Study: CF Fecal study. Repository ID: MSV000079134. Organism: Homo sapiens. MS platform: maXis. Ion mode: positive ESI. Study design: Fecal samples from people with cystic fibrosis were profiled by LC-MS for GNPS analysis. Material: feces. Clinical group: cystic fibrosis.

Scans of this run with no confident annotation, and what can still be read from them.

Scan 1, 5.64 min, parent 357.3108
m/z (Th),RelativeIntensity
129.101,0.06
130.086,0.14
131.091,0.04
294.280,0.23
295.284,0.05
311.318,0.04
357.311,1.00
Tentative composition C20H41N2O3+. Likely class: Carboxylic acids and derivatives.
Structure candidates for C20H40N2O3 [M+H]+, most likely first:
- 0.38 N6-myristoyl lysine, CCCCCCCCCCCCCC(=O)NCCCCC(N)C(=O)O
- 0.03 Lys-C14:0, CCCCCCCCCCCCCC(=O)NC(CCCCN)C(=O)O
- 0.59 none of these
Fragment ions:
- m/z 129.101 C6H13N2O+
- m/z 130.086 C6H12NO2+
- m/z 294.280 C19H36NO+ (CH5NO2 lost)
- m/z 357.311 C20H41N2O3+ precursor

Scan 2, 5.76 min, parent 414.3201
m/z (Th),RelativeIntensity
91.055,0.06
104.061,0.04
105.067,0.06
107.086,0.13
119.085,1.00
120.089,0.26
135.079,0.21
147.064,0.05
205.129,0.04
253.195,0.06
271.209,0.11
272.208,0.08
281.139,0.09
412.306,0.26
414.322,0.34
Tentative composition C23H44NO5+.
Fragment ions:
- m/z 91.055 C7H7+
- m/z 107.086 C8H11+
- m/z 119.085 C9H11+
- m/z 135.079 C9H11O+
- m/z 147.064 C6H11O4+
- m/z 414.322 C23H44NO5+ precursor

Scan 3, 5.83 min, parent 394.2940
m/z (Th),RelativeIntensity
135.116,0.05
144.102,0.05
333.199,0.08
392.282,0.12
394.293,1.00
Tentative composition C23H40NO4+. This scan alone may not settle the call.

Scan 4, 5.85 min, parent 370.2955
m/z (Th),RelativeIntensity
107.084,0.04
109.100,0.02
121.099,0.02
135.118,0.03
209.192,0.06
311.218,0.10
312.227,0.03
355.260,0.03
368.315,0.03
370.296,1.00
Tentative composition C21H40NO4+.

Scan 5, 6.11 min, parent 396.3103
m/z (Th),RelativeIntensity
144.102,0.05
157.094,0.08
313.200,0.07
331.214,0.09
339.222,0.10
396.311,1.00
Tentative composition C23H42NO4+. This scan alone may not settle the call.

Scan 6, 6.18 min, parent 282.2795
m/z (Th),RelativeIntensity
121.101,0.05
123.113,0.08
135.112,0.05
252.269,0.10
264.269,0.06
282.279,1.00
Ion formula C18H36NO+; adduct and structure open.
Fragment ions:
- m/z 121.101 C9H13+
- m/z 252.269 C17H34N+ (CH2O lost)
- m/z 264.269 C18H34N+ (H2O lost)
- m/z 282.279 C18H36NO+ precursor

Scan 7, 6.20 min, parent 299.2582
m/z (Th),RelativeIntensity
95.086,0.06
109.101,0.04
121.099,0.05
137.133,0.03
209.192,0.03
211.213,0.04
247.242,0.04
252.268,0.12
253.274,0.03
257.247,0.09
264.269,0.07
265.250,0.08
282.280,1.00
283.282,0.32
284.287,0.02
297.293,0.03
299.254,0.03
Ion formula C18H35O3+; adduct and structure open. This scan alone may not settle the call. Much of the strong signal is not assigned to this ion.

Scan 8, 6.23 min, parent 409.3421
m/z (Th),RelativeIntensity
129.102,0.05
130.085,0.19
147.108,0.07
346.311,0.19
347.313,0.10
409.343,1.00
Ion formula C24H45N2O3+; adduct and structure open. This scan alone may not settle the call.

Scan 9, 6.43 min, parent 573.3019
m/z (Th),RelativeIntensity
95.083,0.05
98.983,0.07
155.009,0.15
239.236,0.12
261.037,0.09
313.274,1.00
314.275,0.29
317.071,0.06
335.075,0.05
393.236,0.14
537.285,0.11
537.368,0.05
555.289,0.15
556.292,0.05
Likely the lipid LPI 16:0 (C25H49O12P, [M+H]+).
Fragment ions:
- m/z 98.983 H4O4P+
- m/z 155.009 C3H8O5P+
- m/z 239.236 C16H31O+
- m/z 261.037 C6H14O9P+
- m/z 313.274 C19H37O3+
- m/z 335.075 C9H20O11P+
- m/z 555.289 C25H48O11P+ (H2O lost)

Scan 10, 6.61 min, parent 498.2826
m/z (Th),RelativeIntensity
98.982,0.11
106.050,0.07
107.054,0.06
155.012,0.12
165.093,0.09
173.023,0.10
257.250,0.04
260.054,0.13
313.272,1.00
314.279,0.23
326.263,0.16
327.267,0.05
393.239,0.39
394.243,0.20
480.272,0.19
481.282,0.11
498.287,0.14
Tentatively the lipid LPS 16:0 (C22H44NO9P, [M+H]+).
Fragment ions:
- m/z 106.050 C3H8NO3+
- m/z 313.272 C19H37O3+
- m/z 393.239 C19H38O6P+
- m/z 480.272 C22H43NO8P+ (H2O lost)
- m/z 498.287 C22H45NO9P+ precursor

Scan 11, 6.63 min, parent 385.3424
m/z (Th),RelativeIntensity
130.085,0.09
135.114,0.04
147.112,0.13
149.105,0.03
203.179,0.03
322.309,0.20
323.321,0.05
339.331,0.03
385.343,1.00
Likely formula C22H44N2O3 ([M+H]+, ion C22H45N2O3+). Likely class: Carboxylic acids and derivatives.
Structure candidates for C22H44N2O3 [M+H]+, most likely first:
- 0.09 2-amino-6-(hexadecanoylamino)hexanoic acid, CCCCCCCCCCCCCCCC(=O)NCCCCC(N)C(=O)O
- 0.04 Lys-C16:0, CCCCCCCCCCCCCCCC(=O)NC(CCCCN)C(=O)O
- 0.87 none of these
Fragment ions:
- m/z 147.112 C6H15N2O2+
- m/z 203.179 C15H23+
- m/z 322.309 C21H40NO+ (CH5NO2 lost)
- m/z 385.343 C22H45N2O3+ precursor

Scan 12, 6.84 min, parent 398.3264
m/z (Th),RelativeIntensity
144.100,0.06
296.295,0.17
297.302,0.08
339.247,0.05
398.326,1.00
Tentatively the lipid CAR 16:1 (C23H44NO4, [M]+).
Fragment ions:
- m/z 296.295 C19H38NO+
- m/z 398.326 C23H44NO4+ precursor

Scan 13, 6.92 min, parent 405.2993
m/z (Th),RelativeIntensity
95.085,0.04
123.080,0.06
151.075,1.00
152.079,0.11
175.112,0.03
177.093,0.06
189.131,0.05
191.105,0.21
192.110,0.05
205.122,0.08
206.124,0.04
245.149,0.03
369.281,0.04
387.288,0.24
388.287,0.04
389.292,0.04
Neutral losses: H2O to 387.288. By mass alone: 123.080 C8H11O+.

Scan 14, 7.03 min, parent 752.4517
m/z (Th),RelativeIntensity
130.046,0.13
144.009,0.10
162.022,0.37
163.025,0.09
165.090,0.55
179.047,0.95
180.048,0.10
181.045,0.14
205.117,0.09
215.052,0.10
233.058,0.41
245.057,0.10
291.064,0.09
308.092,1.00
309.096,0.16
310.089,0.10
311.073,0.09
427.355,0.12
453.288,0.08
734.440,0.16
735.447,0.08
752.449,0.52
Likely formula C39H65N3O9S ([M+H]+, ion C39H66N3O9S+).
Fragment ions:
- m/z 162.022 C5H8NO3S+
- m/z 165.090 C10H13O2+
- m/z 181.045 C4H9N2O6+
- m/z 205.117 C8H17N2O4+
- m/z 215.052 C13H11OS+
- m/z 245.057 C9H13N2O4S+
- m/z 308.092 C18H14NO4+
- m/z 311.073 C18H15O3S+
- m/z 427.355 C29H47O2+
- m/z 453.288 C22H45O7S+
- m/z 734.440 C39H64N3O8S+ (H2O lost)
- m/z 752.449 C39H66N3O9S+ precursor

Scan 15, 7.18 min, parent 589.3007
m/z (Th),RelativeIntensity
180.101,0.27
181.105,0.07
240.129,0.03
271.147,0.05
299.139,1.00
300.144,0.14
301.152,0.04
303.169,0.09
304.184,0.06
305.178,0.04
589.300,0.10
Tentatively C=CC1=C(C)C(Cc2[nH]c(Cc3[nH]c(C=C4NC(=O)C(C)=C4CC)c(C)c3CCC(=O)O)c(CCC(=O)O)c2C)NC1=O or a related isomer (C33H40N4O6, [M+H]+). Likely class: Tetrapyrroles and derivatives.
Fragment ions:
- m/z 180.101 C10H14NO2+
- m/z 271.147 C21H19+
- m/z 299.139 C17H19N2O3+
- m/z 303.169 C17H23N2O3+
- m/z 589.300 C33H41N4O6+ precursor

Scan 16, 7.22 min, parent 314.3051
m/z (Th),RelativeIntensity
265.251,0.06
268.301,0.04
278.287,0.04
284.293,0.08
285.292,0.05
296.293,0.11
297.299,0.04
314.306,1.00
Likely the lipid SPB 19:1;O2 (C19H39NO2, [M+H]+).
Fragment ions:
- m/z 265.251 C18H33O+ (CH7NO lost)
- m/z 268.301 C18H38N+ (CH2O2 lost)
- m/z 284.293 C18H38NO+ (CH2O lost)
- m/z 296.293 C19H38NO+ (H2O lost)
- m/z 314.306 C19H40NO2+ precursor

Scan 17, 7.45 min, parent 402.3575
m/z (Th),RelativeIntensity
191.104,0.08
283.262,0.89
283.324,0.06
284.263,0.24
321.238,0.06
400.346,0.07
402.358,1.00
Tentative composition C23H48NO4+. This scan alone may not settle the call.
Fragment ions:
- m/z 283.262 C18H35O2+
- m/z 402.358 C23H48NO4+ precursor

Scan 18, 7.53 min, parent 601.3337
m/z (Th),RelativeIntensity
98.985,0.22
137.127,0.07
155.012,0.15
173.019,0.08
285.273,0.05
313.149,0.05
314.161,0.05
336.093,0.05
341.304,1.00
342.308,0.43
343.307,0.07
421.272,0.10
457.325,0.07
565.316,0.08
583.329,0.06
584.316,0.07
Tentatively the lipid LPI 18:0 (C27H53O12P, [M+H]+). Another ion of the same compound would help confirm this.
Fragment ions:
- m/z 98.985 H4O4P+
- m/z 313.149 C12H25O9+
- m/z 341.304 C21H41O3+
- m/z 421.272 C21H42O6P+

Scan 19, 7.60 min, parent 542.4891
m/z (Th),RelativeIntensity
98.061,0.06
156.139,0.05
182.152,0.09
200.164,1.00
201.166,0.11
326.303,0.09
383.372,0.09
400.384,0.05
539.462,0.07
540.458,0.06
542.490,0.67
Tentative composition C31H64N3O4+.
Fragment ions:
- m/z 98.061 C5H8NO+
- m/z 200.164 C11H22NO2+
- m/z 326.303 C20H40NO2+
- m/z 542.490 C31H64N3O4+ precursor

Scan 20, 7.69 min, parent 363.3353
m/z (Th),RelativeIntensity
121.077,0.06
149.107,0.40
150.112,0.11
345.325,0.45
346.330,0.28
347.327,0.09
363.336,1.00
Neutral losses: H2O to 345.325. By mass alone: 149.107 C9H13N2+.

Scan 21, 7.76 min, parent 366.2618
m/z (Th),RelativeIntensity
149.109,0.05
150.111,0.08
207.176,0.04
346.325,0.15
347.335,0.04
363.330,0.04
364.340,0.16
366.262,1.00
Ion formula C19H37NNaO4+; adduct and structure open. Another ion of the same compound would help confirm this.

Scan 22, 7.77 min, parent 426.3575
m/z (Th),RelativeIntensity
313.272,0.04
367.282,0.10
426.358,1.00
Ion formula C25H48NO4+; adduct and structure open. This scan alone may not settle the call.
Fragment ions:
- m/z 313.272 C19H37O3+
- m/z 367.282 C22H39O4+ (C3H9N lost)
- m/z 426.358 C25H48NO4+ precursor
